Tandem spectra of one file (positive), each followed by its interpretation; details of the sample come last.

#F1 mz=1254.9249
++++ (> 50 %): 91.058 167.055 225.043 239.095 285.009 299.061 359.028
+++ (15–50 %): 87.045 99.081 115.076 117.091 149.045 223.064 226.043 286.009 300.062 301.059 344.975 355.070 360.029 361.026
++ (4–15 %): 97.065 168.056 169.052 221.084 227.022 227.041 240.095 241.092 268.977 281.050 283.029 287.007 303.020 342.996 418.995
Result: Likely siloxane background ion. Confidence 0.95. Eluted at 3949 s.

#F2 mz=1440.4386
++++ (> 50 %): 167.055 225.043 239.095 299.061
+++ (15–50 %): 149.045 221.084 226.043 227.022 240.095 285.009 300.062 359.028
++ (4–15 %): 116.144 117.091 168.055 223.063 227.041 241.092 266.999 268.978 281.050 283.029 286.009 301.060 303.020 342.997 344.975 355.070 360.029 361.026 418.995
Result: Likely siloxane background ion. Confidence 0.95. Eluted at 3950 s.

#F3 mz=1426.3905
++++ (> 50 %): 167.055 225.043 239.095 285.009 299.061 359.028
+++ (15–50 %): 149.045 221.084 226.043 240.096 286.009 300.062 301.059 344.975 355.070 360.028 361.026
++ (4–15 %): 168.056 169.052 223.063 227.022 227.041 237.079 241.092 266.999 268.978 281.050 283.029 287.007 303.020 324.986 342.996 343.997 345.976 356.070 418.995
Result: Likely siloxane background ion. Confidence 0.95. Eluted at 3957 s.

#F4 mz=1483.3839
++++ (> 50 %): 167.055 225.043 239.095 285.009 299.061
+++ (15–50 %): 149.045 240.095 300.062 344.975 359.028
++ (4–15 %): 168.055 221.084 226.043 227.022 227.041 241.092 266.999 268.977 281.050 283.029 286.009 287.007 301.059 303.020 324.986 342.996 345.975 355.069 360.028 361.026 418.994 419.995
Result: Likely siloxane background ion. Confidence 0.95. Eluted at 3968 s.

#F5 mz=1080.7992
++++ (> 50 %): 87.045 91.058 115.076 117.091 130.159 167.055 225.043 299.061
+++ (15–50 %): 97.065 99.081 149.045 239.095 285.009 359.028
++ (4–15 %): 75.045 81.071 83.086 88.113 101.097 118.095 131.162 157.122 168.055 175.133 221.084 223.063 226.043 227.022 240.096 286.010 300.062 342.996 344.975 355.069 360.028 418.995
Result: Low-mass fragments fit 130.159 C8H20N+, 88.113 C5H14N+, 87.045 C4H7O2+, 83.086 C6H11+, 81.071 C6H9+, 75.045 C3H7O2+. Formula: undetermined. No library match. Eluted at 3955 s.

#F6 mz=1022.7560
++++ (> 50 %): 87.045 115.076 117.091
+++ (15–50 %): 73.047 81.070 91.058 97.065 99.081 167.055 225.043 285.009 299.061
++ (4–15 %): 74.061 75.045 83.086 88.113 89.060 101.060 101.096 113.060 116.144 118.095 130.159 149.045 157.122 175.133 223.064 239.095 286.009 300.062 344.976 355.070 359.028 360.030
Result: Ion formula probably C51H108NO18+. Confidence 0.56. Eluted at 3959 s.
Peak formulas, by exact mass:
  285.009 = C7H9O12+
  175.133 = C9H19O3+
  167.055 = C5H11O6+
  157.122 = C9H17O2+
  149.045 = C5H9O5+
  117.091 = C6H13O2+
  115.076 = C6H11O2+
  113.060 = C6H9O2+
  101.096 = C6H13O+
  101.060 = C5H9O2+
  99.081 = C6H11O+
  97.065 = C6H9O+
  89.060 = C4H9O2+
  87.045 = C4H7O2+
  83.086 = C6H11+
  81.070 = C6H9+
  75.045 = C3H7O2+
Chance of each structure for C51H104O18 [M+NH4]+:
  CC(O)COC(C)COC(C)COC(C)COC(C)COC(C)COC(C)COC(C)COC(C)COC(C)COC(C)COC(C)COC(C)COC(C)COC(C)COC(C)COC(C)CO: 28%
  not listed: 72%

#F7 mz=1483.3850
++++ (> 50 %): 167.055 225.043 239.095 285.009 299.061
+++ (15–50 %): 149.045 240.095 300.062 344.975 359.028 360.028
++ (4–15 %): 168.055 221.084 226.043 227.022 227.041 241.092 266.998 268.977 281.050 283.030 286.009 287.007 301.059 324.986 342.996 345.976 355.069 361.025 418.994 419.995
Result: Likely siloxane background ion. Confidence 0.95. Eluted at 3945 s.

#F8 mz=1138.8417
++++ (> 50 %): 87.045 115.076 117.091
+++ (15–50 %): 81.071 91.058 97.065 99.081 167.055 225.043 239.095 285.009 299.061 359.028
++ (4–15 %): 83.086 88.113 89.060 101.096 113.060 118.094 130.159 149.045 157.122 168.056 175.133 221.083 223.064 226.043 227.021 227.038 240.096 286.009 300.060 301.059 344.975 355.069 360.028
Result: Likely siloxane background ion. This scan alone may not settle the call. Confidence 0.93. Eluted at 3964 s.

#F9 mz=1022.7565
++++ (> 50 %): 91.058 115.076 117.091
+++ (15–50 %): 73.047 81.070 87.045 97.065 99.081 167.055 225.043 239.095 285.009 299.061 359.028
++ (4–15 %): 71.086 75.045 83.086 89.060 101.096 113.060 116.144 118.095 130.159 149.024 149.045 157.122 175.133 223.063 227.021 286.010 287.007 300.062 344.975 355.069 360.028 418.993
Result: Ion formula probably C51H108NO18+. Confidence 0.56. Eluted at 3970 s.
Peak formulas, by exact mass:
  355.069 = C15H15O10+
  287.007 = C10H7O10+
  285.009 = C7H9O12+
  227.021 = C9H7O7+
  175.133 = C9H19O3+
  167.055 = C5H11O6+
  157.122 = C9H17O2+
  149.045 = C5H9O5+
  117.091 = C6H13O2+
  115.076 = C6H11O2+
  113.060 = C6H9O2+
  101.096 = C6H13O+
  99.081 = C6H11O+
  97.065 = C6H9O+
  89.060 = C4H9O2+
  87.045 = C4H7O2+
  83.086 = C6H11+
  81.070 = C6H9+
  75.045 = C3H7O2+
  71.086 = C5H11+

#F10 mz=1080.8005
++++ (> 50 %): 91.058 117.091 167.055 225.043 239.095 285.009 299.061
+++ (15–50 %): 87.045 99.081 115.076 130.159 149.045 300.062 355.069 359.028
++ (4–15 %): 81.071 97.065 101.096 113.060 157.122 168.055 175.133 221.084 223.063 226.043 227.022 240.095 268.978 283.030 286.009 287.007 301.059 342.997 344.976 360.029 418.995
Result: Low-mass fragments fit 130.159 C8H20N+, 87.045 C4H7O2+, 81.071 C6H9+. Formula: undetermined. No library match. Eluted at 3967 s.

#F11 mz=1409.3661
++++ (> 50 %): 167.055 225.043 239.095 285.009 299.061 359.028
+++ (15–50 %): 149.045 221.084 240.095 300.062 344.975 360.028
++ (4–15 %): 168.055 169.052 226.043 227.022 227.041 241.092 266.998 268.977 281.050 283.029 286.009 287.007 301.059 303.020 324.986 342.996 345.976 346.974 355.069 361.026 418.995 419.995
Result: Likely siloxane background ion. Confidence 0.95. Eluted at 3947 s.

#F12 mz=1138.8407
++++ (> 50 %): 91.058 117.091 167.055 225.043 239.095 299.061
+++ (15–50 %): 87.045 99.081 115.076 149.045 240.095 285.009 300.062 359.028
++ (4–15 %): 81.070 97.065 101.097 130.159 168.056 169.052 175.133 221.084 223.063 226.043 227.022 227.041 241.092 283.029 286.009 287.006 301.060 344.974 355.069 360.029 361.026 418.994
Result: Likely siloxane background ion. Confidence 0.95. Eluted at 3953 s.

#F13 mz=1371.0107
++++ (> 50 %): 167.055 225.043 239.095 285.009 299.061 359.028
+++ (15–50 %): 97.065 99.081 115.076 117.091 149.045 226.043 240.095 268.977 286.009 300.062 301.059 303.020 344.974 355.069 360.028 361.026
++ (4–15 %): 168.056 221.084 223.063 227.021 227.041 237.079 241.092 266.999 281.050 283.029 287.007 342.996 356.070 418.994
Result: Likely siloxane background ion. Confidence 0.95. Eluted at 3948 s.

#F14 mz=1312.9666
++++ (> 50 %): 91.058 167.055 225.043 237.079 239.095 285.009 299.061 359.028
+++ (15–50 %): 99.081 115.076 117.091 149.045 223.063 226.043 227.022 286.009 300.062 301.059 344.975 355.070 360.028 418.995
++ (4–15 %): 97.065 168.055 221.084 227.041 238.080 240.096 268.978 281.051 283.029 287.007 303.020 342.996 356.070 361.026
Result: Likely siloxane background ion. Confidence 0.95. Eluted at 3954 s.

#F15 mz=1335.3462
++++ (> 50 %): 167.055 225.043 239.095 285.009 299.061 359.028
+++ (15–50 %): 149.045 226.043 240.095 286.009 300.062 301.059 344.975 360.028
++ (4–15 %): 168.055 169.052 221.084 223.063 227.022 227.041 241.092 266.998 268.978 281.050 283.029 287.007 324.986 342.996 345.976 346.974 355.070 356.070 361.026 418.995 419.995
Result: Likely siloxane background ion. Confidence 0.95. Eluted at 3958 s.

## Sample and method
Organism: Theonella swinhoei
Mass spectrometer: Q Exactive
Study design: Extracts of whole Theonella swinhoei (yellow chemotype) sponge were compared with two Entotheonella-enriched cell fractions obtained by differential centrifugation. The aim is to link the sponge's polyketides and modified peptides to the Entotheonella symbiont.
Strain: yellow chemotype
Project: Theonella swinhoei (yellow chemotype) and Entotheonella enriched cell fractions
